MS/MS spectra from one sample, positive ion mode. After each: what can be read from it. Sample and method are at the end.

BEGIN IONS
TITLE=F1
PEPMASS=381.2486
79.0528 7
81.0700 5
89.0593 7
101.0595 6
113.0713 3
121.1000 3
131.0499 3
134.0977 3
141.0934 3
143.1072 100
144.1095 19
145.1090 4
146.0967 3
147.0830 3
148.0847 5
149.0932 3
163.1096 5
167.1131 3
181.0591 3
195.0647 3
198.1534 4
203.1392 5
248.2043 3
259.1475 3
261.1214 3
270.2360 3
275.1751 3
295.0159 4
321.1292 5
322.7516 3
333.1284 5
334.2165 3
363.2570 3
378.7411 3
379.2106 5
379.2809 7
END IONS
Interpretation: Tentative composition C18H37O8+. Retention time: 3.3 min.

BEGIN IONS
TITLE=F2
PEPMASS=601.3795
81.0668 2
87.0433 4 C4H7O2+
89.0590 22 C4H9O2+
133.0847 20 C6H13O3+
143.1060 100 C8H15O2+
144.1097 6
177.1122 7 C8H17O4+
187.1332 3
213.1498 5
275.1832 3
599.2645 2
601.3842 2
END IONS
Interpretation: Tentative composition C28H57O13+. Confidence 0.66. Retention time: 3.4 min.
Structure candidates for C28H56O13 [M+H]+, most likely first: CCCCCC(=O)OCCOCCOCCOCCOCCOCCOCCOCCOCCOCCOCCO: 0.48 | something else: 0.52

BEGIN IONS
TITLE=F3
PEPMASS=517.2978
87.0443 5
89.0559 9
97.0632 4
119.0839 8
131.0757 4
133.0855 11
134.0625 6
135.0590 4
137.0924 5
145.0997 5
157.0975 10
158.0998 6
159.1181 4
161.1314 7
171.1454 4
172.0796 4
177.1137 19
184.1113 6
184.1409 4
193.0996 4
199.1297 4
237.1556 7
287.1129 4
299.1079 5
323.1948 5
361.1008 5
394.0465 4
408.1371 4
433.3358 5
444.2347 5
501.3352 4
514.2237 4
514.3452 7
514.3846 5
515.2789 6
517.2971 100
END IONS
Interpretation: Small ions: 161.1314 C12H17+, 87.0443 C4H7O2+. No formula scored well. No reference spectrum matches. Retention time: 3.6 min.

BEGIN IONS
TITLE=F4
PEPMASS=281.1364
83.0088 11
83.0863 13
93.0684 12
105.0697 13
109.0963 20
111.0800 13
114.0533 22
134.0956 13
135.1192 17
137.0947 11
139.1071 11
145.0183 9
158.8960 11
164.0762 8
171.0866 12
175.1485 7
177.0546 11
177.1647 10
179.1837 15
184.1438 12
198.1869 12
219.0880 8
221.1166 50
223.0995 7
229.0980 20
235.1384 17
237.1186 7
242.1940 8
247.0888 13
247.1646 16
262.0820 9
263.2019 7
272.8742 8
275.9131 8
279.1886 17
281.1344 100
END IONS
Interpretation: Small ions: 134.0956 C9H12N+, 105.0697 C8H9+. No formula scored well. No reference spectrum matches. Retention time: 3.2 min.

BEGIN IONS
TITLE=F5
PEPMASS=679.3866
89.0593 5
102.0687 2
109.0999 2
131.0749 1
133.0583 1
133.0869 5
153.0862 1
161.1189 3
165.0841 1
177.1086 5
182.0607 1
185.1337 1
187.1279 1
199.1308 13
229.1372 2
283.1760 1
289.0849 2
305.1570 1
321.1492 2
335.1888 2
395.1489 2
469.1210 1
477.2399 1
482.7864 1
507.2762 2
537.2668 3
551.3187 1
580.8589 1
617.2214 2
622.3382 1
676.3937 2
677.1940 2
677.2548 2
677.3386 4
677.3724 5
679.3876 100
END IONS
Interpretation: Small ions: 109.0999 C8H13+, 89.0593 C4H9O2+. No formula scored well. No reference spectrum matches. Retention time: 3.2 min.

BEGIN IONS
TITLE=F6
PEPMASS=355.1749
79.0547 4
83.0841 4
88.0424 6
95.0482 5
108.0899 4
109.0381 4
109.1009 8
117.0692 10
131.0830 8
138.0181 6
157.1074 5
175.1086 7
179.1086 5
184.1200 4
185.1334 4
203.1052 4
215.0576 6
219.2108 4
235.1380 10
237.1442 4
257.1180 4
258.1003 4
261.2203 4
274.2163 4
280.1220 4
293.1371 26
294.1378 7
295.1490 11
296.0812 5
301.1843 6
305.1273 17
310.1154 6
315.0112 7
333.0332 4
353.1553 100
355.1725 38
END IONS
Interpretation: Tentative composition C18H27O7+. A better scan would help confirm this. Much of the strong signal is not assigned to this ion. Retention time: 3.3 min.

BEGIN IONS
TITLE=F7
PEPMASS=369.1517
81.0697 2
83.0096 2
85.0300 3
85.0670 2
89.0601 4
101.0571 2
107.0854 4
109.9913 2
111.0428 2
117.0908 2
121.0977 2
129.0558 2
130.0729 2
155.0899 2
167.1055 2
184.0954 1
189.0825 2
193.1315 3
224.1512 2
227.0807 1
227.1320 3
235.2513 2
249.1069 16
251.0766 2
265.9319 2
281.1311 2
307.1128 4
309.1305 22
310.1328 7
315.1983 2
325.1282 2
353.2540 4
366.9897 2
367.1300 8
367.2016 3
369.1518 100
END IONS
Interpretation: Tentative composition C16H26NaO8+. Retention time: 3.1 min.

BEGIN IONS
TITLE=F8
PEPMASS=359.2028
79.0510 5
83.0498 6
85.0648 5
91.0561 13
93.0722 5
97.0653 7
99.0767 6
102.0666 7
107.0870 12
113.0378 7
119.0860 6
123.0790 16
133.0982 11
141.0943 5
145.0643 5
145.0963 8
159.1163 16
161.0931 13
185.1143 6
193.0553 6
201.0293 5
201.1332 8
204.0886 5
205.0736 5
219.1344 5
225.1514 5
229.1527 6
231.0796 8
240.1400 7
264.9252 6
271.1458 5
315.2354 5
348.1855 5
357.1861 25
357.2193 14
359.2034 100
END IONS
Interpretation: Small ions: 159.1163 C12H15+, 145.0963 C6H13N2O2+, 119.0860 C9H11+, 113.0378 C9H5+, 97.0653 C6H9O+, 85.0648 C5H9O+, 83.0498 C5H7O+. No formula scored well. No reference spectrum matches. Retention time: 3.2 min.

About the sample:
Species: Homo sapiens
Instrument: maXis
Material: feces (swab extract)
Extract: 90% ethanol
Dataset: AMG 500 09202016
Tags: Fecal, American Gut, Vegetarian, Carnivore
